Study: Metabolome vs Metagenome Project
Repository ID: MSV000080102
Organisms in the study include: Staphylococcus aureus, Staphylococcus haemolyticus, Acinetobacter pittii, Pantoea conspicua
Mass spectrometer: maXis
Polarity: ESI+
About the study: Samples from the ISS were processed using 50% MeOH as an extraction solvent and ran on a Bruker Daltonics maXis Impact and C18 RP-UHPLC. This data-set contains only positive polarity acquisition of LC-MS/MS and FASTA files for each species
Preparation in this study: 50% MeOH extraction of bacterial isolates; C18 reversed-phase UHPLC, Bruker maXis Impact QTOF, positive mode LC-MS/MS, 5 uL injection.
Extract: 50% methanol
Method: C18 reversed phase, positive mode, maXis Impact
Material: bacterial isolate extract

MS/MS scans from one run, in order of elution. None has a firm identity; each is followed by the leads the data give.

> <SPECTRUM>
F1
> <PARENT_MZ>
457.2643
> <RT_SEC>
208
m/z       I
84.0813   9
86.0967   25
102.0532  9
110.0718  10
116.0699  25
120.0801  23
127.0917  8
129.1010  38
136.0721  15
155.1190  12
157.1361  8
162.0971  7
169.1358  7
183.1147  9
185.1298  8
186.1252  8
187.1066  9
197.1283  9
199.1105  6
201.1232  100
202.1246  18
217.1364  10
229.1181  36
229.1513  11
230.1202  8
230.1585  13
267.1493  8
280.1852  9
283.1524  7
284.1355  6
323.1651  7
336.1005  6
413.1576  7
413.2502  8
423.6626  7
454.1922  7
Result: Fragments with one fitting formula: 120.0801 C8H10N+, 116.0699 C5H10NO2+, 86.0967 C5H12N+, 84.0813 C5H10N+. No formula scored well. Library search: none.

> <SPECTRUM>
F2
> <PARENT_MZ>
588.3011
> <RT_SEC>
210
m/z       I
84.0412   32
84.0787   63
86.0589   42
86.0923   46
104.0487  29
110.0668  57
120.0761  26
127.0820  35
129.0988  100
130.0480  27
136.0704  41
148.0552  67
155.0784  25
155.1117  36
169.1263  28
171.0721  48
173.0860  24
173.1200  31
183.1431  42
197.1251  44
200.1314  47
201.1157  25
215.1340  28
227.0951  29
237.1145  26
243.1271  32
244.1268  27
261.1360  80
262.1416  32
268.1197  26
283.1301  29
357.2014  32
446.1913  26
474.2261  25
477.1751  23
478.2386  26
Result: Fragments with one fitting formula: 104.0487 C7H6N+, 86.0589 C4H8NO+. No formula scored well. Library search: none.

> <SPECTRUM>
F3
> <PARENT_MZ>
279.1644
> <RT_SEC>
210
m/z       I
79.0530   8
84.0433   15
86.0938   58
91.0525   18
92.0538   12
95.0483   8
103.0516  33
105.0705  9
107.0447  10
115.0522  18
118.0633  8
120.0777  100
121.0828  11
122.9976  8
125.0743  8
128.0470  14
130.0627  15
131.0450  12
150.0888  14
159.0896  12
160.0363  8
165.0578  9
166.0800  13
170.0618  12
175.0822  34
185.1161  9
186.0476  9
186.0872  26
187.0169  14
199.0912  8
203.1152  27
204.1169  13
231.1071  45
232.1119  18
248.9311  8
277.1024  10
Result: Fragments with one fitting formula: 105.0705 C8H9+. No formula scored well. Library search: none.

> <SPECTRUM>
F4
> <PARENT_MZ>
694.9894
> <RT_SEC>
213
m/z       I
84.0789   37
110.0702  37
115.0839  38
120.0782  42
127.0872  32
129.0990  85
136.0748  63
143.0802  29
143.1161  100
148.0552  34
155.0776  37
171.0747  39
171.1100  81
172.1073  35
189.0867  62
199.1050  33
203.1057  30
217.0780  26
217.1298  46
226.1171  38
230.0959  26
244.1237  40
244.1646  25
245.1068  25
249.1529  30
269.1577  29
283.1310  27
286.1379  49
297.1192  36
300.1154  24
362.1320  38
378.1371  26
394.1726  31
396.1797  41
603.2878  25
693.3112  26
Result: Fragments with one fitting formula: 172.1073 C7H14N3O2+, 127.0872 C6H11N2O+. No formula scored well. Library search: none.

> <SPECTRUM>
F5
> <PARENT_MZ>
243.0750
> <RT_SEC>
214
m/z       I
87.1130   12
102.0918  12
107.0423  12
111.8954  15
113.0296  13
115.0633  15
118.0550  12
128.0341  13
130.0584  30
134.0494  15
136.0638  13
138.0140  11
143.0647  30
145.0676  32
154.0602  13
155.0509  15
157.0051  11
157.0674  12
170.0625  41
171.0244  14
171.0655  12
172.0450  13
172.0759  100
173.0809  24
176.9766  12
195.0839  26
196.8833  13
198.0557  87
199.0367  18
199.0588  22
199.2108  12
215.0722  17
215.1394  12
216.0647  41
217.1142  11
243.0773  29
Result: Precursor loses HCN to 216.0647. Fragments with one fitting formula: 128.0341 C5H6NO3+, 102.0918 C5H12NO+. Candidate ion formulas, none certain: C13H11N2O3+ (33% of fragment height). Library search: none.

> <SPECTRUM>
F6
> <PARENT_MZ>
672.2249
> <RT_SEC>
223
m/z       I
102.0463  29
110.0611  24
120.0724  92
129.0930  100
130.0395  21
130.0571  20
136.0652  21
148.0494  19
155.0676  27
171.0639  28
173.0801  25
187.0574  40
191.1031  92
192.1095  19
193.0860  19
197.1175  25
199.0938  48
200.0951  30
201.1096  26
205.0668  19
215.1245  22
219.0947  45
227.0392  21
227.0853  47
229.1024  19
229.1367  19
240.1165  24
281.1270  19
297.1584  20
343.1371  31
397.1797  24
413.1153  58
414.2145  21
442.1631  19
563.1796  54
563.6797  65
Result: Fragments with one fitting formula: 130.0395 C7H4N3+. No formula scored well. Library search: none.

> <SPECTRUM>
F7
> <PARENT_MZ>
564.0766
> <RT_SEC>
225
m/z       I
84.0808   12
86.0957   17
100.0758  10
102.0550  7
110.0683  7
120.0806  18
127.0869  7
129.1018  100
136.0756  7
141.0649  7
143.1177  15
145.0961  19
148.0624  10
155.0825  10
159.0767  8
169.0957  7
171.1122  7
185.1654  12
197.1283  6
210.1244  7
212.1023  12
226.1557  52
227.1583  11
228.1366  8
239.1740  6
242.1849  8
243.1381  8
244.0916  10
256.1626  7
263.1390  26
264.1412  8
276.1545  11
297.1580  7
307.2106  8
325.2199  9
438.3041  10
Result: Fragments with one fitting formula: 145.0961 C6H13N2O2+, 141.0649 C6H9N2O2+, 127.0869 C6H11N2O+, 120.0806 C8H10N+, 102.0550 C4H8NO2+, 100.0758 C5H10NO+, 86.0957 C5H12N+, 84.0808 C5H10N+. No formula scored well. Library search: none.

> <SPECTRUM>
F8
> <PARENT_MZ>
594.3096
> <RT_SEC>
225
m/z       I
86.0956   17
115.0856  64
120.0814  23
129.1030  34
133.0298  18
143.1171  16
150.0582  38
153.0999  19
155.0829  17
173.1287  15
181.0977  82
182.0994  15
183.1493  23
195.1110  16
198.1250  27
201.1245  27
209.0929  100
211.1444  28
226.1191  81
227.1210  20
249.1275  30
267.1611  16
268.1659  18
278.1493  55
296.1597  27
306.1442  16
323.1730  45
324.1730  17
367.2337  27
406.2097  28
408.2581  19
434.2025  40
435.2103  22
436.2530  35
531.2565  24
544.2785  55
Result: Fragments with one fitting formula: 129.1030 C6H13N2O+, 120.0814 C8H10N+, 115.0856 C5H11N2O+, 86.0956 C5H12N+. No formula scored well. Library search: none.

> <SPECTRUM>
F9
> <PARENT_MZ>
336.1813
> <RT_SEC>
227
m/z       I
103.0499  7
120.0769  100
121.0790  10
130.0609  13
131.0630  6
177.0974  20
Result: Tentative composition C18H26NO5+. (p = 0.68)

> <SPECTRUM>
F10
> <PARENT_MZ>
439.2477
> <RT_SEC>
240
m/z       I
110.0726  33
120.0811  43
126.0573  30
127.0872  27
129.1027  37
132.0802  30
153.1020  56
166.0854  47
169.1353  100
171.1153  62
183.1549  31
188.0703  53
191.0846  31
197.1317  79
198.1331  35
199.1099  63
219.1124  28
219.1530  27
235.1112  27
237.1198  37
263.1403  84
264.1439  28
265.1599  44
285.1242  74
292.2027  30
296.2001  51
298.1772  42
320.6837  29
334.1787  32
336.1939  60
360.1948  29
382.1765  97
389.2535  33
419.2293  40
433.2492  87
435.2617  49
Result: Fragments with one fitting formula: 132.0802 C9H10N+, 129.1027 C6H13N2O+, 127.0872 C6H11N2O+, 120.0811 C8H10N+. No formula scored well. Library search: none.

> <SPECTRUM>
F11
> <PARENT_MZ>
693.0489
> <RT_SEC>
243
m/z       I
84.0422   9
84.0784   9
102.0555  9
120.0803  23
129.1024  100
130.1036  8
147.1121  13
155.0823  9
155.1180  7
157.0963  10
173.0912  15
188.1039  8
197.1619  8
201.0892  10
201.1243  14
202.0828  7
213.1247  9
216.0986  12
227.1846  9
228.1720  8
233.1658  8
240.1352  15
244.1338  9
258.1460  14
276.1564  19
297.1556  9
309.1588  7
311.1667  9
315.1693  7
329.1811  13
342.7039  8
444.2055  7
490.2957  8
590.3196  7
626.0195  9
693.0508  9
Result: Fragments with one fitting formula: 173.0912 C7H13N2O3+, 155.1180 C8H15N2O+, 147.1121 C6H15N2O2+, 129.1024 C6H13N2O+, 120.0803 C8H10N+, 102.0555 C4H8NO2+. No formula scored well. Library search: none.

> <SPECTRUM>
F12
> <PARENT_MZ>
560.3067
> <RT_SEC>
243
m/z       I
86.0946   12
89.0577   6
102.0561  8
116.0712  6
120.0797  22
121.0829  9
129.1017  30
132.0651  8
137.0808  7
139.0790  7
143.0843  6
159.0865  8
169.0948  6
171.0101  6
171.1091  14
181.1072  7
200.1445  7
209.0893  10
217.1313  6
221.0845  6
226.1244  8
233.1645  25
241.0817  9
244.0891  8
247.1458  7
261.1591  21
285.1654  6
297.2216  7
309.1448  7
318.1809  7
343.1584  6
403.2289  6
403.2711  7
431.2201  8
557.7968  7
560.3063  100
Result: Fragments with one fitting formula: 132.0651 C5H10NO3+, 116.0712 C5H10NO2+. No formula scored well. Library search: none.

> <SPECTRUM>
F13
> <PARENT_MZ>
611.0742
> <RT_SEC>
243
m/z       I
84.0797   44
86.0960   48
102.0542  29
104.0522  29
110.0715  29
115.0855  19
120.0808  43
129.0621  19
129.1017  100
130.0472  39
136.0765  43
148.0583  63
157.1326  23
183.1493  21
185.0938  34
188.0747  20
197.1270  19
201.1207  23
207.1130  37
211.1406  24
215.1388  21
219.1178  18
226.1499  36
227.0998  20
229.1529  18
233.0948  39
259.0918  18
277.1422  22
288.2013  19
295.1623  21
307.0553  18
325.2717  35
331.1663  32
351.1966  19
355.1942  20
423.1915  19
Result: Fragments with one fitting formula: 136.0765 C8H10NO+, 120.0808 C8H10N+, 115.0855 C5H11N2O+, 102.0542 C4H8NO2+, 86.0960 C5H12N+, 84.0797 C5H10N+. No formula scored well. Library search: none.

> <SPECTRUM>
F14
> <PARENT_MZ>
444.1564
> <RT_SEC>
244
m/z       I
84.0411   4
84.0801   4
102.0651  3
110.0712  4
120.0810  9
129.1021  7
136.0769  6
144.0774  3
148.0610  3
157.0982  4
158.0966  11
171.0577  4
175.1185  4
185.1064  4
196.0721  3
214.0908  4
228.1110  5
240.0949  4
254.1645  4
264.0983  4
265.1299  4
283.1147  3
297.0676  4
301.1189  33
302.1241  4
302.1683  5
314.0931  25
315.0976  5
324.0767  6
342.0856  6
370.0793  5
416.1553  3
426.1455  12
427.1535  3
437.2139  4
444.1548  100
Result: Precursor loses H2O to 426.1455. Fragments with one fitting formula: 158.0966 C11H12N+, 120.0810 C8H10N+, 102.0651 C3H8N3O+, 84.0801 C5H10N+. No formula scored well. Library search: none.

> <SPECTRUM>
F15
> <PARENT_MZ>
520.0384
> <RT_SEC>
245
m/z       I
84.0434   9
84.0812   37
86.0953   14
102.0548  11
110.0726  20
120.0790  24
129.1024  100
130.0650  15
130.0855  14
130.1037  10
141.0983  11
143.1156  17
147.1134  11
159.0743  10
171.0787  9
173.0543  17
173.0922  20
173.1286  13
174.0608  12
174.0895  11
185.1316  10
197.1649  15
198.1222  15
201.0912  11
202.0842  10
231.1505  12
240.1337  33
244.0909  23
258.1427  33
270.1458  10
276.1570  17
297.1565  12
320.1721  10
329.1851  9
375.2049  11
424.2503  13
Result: Fragments with one fitting formula: 130.0650 C9H8N+, 129.1024 C6H13N2O+, 102.0548 C4H8NO2+, 86.0953 C5H12N+, 84.0812 C5H10N+, 84.0434 C4H6NO+. No formula scored well. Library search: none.

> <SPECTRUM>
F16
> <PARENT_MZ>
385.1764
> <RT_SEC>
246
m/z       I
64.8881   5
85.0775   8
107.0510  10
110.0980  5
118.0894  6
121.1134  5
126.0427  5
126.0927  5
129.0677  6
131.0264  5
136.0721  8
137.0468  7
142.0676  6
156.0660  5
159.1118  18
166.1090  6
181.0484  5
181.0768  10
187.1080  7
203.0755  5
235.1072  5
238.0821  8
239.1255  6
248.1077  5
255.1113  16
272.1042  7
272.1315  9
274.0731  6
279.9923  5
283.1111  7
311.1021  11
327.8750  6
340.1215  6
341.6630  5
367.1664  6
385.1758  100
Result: Tentative composition C21H25N2O5+. (p = 0.53).
Assigned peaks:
  m/z 126.0427 C5H6N2O2+•
  m/z 137.0468 C7H7NO2+•
  m/z 156.0660 C7H10NO3+
  m/z 159.1118 C7H15N2O2+
  m/z 166.1090 C9H14N2O+•
  m/z 181.0484 C9H9O4+
  m/z 181.0768 C12H9N2+
  m/z 187.1080 C8H15N2O3+ loss of C13H10O2
  m/z 235.1072 C12H15N2O3+ loss of C9H10O2
  m/z 238.0821 C12H14O5+•
  m/z 248.1077 C17H14NO+ loss of C4H11NO4
  m/z 255.1113 C15H15N2O2+ loss of C6H10O3
  m/z 272.1042 C16H16O4+•
  m/z 272.1315 C19H16N2+•
  m/z 311.1021 C17H15N2O4+ loss of C4H10O
  m/z 367.1664 C21H23N2O4+ loss of H2O
  m/z 385.1758 C21H25N2O5+ precursor
